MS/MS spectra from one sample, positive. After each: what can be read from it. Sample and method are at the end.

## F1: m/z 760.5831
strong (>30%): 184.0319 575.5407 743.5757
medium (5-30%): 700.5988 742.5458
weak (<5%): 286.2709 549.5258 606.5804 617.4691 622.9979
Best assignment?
Tentative composition C42H83NO8P+. A better scan would help confirm this. Retention 25.2 min.

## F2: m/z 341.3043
strong (>30%): 341.3045 [C21H41O3+ precursor]
medium (5-30%): 95.0855 [C7H11+] 97.1012 [C7H13+] 109.1011 [C8H13+] 111.1167 [C8H15+] 123.1167 [C9H15+] 285.2784 [C18H37O2+] 296.2946
weak (<5%): 103.0752 [C5H11O2+] 117.0909 [C6H13O2+] 121.1010 [C9H13+] 125.0958 [C8H13O+] 135.1168 [C10H15+] 137.1322 [C10H17+] 149.1329 [C11H17+] 151.1479 [C11H19+] 267.2679 [C18H35O+] 285.1482
Best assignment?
Tentatively the lipid MG 18:0 (C21H42O4, [M+H-H2O]+). Confidence 0.62. Retention 25.4 min.

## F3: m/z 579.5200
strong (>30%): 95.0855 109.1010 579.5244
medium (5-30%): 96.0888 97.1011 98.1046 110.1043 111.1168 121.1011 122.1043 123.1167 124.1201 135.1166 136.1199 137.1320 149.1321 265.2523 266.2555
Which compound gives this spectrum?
Fragments with one fitting formula: 149.1321 C11H17+, 137.1320 C10H17+, 135.1166 C10H15+, 123.1167 C9H15+, 121.1011 C9H13+, 111.1168 C8H15+, 109.1010 C8H13+, 97.1011 C7H13+, 95.0855 C7H11+. Retention 26.0 min.

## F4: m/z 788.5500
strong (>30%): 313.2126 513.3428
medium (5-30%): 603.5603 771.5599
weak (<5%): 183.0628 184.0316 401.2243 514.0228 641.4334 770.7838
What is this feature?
Tentative composition C42H78NO12+. A better scan would help confirm this. Retention 25.1 min.

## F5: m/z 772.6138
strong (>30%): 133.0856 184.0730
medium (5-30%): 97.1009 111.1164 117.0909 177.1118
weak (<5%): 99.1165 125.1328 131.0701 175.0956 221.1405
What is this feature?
Fragments with one fitting formula: 133.0856 C6H13O3+, 117.0909 C6H13O2+, 111.1164 C8H15+, 97.1009 C7H13+. Retention 25.9 min.

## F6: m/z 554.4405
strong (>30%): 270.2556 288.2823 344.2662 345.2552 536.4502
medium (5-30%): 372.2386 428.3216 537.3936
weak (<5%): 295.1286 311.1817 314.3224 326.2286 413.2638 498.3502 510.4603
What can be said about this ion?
Tentative composition C32H60NO6+. A better scan would help confirm this. Retention 25.9 min.

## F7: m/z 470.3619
strong (>30%): 229.0858 [C14H13O3+] 285.1484 [C18H21O3+] 298.3104 [C19H40NO+]
medium (5-30%): 187.0757 [C12H11O2+] 243.1387 270.2779 [C17H36NO+] 316.3222 341.2112 [C22H29O3+] 355.2243 367.2255 369.2452 414.2678
weak (<5%): 189.1704 199.1705 216.0120 227.2485 317.0375 434.2968
Which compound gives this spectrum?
Composition C30H48NO3+; not identified further. A better scan would help confirm this. Confidence 0.96. Retention 25.9 min.

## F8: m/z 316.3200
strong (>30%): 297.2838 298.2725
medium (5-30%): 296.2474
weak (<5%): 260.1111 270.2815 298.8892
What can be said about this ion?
Tentative composition C19H42NO2+. Some main peaks are unassigned, so the spectrum may be mixed. Retention 25.1 min.

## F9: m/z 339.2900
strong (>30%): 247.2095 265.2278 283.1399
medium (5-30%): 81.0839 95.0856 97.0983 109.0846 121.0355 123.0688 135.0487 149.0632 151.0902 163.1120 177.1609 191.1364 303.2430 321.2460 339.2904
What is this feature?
Tentative composition C21H39O3+. A better scan would help confirm this. Some main peaks are unassigned, so the spectrum may be mixed. Retention 25.5 min.

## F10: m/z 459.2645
strong (>30%): 347.1401 [C19H24O4P+] 403.2026 [C23H32O4P+]
medium (5-30%): 291.0780 [C15H16O4P+] 459.2653 [C27H40O4P+ precursor]
weak (<5%): 197.0360 385.3072
What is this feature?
Tentative composition C27H40O4P+. Confidence 0.54. Retention 25.1 min.

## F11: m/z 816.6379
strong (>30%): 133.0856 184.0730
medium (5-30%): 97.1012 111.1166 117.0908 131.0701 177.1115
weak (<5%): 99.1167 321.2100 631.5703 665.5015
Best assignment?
Fragments with one fitting formula: 133.0856 C6H13O3+, 131.0701 C6H11O3+, 117.0908 C6H13O2+, 111.1166 C8H15+, 97.1012 C7H13+. Retention 25.4 min.

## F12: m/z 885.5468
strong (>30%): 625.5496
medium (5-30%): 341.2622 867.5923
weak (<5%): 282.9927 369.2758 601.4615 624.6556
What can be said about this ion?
Tentative composition C47H82O13P+. A better scan would help confirm this. Retention 25.7 min.

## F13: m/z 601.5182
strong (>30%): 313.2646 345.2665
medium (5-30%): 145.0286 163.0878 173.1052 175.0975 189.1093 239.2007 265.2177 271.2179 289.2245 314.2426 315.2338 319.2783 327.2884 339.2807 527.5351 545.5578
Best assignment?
Tentative composition C39H69O4+. A better scan would help confirm this. Some main peaks are unassigned, so the spectrum may be mixed. Retention 25.6 min.

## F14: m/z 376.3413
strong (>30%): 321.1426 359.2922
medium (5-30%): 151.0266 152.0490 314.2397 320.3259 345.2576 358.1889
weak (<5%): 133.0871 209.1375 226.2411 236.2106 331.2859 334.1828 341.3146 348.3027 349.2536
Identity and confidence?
Tentative composition C21H46NO4+. A better scan would help confirm this. Some main peaks are unassigned, so the spectrum may be mixed. Retention 26.0 min.

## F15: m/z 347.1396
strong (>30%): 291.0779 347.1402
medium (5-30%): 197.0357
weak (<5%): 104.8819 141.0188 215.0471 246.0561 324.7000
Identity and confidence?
Mass differences fit C4H8 to 291.0779. Ranked ion formulas (unconfirmed): C19H24O4P+, score 0.71. The first would be C19H23O4P as [M+H]+. Under C19H24O4P+: fragment formulas: 291.0779 C15H16O4P+, 197.0357 C9H10O3P+. Retention 25.2 min.

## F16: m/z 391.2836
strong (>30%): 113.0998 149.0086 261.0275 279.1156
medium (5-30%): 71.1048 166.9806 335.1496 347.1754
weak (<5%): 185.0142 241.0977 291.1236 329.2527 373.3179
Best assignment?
Tentative composition C24H39O4+. A better scan would help confirm this. Some main peaks are unassigned, so the spectrum may be mixed. Retention 25.8 min.

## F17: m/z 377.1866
strong (>30%): 265.0620 [C13H14O4P+] 321.1246 [C17H22O4P+] 377.1869 [C21H30O4P+ precursor]
What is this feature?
Tentative composition C21H30O4P+. Class: Organic phosphoric acids and derivatives. Confidence 0.65. Retention 25.3 min.
Ranked candidates for C21H29O4P [M+H]+: bis(4-tert-butylphenyl) methyl phosphate, COP(=O)(Oc1ccc(C(C)(C)C)cc1)Oc1ccc(C(C)(C)C)cc1 21% | bis(2-tert-butylphenyl) methyl phosphate, COP(=O)(Oc1ccccc1C(C)(C)C)Oc1ccccc1C(C)(C)C 4% | none of these 75%

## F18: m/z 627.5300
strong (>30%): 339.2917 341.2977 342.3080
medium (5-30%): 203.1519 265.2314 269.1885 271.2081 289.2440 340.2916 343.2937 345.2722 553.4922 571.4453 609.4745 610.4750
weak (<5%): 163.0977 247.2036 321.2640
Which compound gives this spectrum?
Tentative composition C41H71O4+. A better scan would help confirm this. Some main peaks are unassigned, so the spectrum may be mixed. Retention 25.6 min.

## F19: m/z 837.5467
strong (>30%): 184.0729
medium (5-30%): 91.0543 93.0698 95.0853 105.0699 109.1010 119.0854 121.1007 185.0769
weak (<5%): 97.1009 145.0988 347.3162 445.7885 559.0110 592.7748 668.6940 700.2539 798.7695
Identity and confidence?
Tentatively the lipid PS 40:6 (C46H78NO10P, [M+H]+). What was isolated is the M+1 isotope of that ion. Confidence 0.56. Retention 25.9 min.

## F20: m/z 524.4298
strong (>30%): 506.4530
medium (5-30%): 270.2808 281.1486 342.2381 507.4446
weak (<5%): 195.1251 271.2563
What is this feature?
Composition C31H58NO5+; not identified further. A better scan would help confirm this. Retention 26.0 min.

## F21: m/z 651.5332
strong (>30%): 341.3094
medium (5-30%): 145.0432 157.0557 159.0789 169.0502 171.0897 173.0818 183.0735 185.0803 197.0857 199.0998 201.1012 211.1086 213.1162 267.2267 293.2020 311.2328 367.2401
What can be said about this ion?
Composition C43H71O4+; not identified further. A better scan would help confirm this. Some main peaks are unassigned, so the spectrum may be mixed. Retention 26.0 min.

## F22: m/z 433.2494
strong (>30%): 321.1252 [C17H22O4P+] 377.1873 [C21H30O4P+]
medium (5-30%): 229.2325 265.0620 [C13H14O4P+] 329.2397 433.2485 [C25H38O4P+ precursor]
What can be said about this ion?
C25H38O4P+; most likely C25H37O4P as [M+H]+. No structure assigned. Confidence 0.84. Retention 25.2 min.

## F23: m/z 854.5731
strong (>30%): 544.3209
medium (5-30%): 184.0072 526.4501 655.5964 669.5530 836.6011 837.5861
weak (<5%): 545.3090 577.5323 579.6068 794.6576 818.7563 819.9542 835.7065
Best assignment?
Tentative composition C43H85NO13P+. A better scan would help confirm this. Retention 25.9 min.

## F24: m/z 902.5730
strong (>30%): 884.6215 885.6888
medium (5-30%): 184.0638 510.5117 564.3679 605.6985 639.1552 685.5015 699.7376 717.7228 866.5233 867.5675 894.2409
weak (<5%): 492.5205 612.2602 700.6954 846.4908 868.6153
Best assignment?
Tentative composition C47H85NO13P+. Some main peaks are unassigned, so the spectrum may be mixed. Retention 25.3 min.

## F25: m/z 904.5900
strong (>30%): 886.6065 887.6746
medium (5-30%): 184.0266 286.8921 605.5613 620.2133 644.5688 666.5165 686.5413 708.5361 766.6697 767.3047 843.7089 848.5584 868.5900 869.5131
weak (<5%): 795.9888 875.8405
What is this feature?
Tentative composition C47H87NO13P+. A better scan would help confirm this. Some main peaks are unassigned, so the spectrum may be mixed. Retention 25.8 min.

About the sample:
Sample origin: Homo sapiens
Acquired on: LTQ Orbitrap Velos
Preparation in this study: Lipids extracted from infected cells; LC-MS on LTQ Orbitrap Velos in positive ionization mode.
Sample metadata: time: 0 h post-infection; method: lipidomics, positive ionization, LTQ Orbitrap Velos; dose: MOI 5; material: cells; treatment: mock infection; strain: 2B4
Dataset: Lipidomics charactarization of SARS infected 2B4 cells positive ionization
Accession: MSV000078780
